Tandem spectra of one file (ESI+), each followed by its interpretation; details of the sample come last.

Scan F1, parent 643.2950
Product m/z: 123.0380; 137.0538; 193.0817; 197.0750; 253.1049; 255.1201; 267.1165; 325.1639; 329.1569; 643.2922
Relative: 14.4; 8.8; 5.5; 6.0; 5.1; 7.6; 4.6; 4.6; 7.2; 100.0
annotation: -; -; C9H14NaO3+; -; -; -; C21H15+; -; -; precursor
Annotation: Likely formula C33H50O7P2 ([M+Na]+, ion C33H50NaO7P2+). Another ion of the same compound would help confirm this. Estimated probability 0.90. tR 11.1 min.

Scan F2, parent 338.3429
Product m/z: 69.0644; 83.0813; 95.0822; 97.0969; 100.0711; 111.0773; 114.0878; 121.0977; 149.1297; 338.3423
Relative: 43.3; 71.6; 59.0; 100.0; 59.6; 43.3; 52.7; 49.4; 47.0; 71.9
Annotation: The ion is C22H44NO+. A better scan would help confirm this. Much of the strong signal is not assigned to this ion. tR 11.0 min.

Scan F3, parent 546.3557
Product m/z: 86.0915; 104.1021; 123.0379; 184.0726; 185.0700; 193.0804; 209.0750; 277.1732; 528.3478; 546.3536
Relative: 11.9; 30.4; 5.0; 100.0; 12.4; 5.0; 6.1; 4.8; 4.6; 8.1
annotation: -; -; -; C5H15NO4P+; -; -; -; -; C28H51NO6P+ (loss of H2O); precursor
Annotation: Likely formula C28H52NO7P ([M+H]+, ion C28H53NO7P+). Class: Glycerophospholipids. Estimated probability 0.72. tR 7.8 min.

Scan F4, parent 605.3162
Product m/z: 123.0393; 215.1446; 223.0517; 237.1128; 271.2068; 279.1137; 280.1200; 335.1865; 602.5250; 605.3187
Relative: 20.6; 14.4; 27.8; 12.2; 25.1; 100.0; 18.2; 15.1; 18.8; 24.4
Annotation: [M+H]+ of C33H50O6P2; best candidate, uncertain: Bis (2,4-di-tert-butylphenyl) pentaerythritol diphosphite, CC(C)(C)c1ccc(OP2OCC3(CO2)COP(Oc2ccc(C(C)(C)C)cc2C(C)(C)C)OC3)c(C(C)(C)C)c1. tR 12.5 min.

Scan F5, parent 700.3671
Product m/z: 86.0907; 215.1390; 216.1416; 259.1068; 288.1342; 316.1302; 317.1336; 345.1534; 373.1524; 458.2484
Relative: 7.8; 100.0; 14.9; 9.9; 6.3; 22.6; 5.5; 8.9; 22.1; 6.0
annotation: -; C10H19N2O3+; -; C14H15N2O3+; C15H18N3O3+; -; -; -; -; -
Annotation: Tentative composition C34H50N7O9+. Estimated probability 0.59. tR 4.9 min.
Possible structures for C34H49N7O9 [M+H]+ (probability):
11% CCC(C)C(NC(=O)CNC(=O)CNC(=O)C(Cc1ccccc1)NC(=O)C1CCC(=O)N1)C(=O)N1CCCC1C(=O)NC(C(=O)O)C(C)C (in silico)
3% CC(C)CC(NC(=O)CNC(=O)CNC(=O)C(Cc1ccccc1)NC(=O)C1CCC(=O)N1)C(=O)N1CCCC1C(=O)NC(C(=O)O)C(C)C (in silico)
86% other

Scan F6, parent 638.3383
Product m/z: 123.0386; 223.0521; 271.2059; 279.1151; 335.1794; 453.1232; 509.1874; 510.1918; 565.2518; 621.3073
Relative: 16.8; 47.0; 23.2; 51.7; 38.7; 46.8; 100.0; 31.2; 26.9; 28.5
annotation: -; -; C19H27O+; -; C26H23+; C21H27O7P2+ (loss of C12H27N); C25H35O7P2+ (loss of C8H19N); -; -; C33H51O7P2+ (loss of NH3)
Annotation: [M+NH4]+ of C33H50O7P2; best candidate, uncertain: CC(C)(C)c1ccc(OP2OCC3(CO2)COP(=O)(Oc2ccc(C(C)(C)C)cc2C(C)(C)C)OC3)c(C(C)(C)C)c1. Estimated probability 0.51. tR 11.2 min.
Possible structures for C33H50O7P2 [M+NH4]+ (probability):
51% CC(C)(C)c1ccc(OP2OCC3(CO2)COP(=O)(Oc2ccc(C(C)(C)C)cc2C(C)(C)C)OC3)c(C(C)(C)C)c1
49% other

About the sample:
Organism: Homo sapiens
Acquired on: maXis
Preparation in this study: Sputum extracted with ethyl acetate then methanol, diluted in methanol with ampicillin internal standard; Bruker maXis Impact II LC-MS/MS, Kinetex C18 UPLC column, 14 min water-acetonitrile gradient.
This injection: clinical group: cystic fibrosis; material: sputum; extract: ethyl acetate and methanol; method: Bruker maXis Impact II, C18 reversed-phase LC-MS/MS
Dataset: Longitudinal CF Sputum Samples
Keywords: Cystic Fibrosis
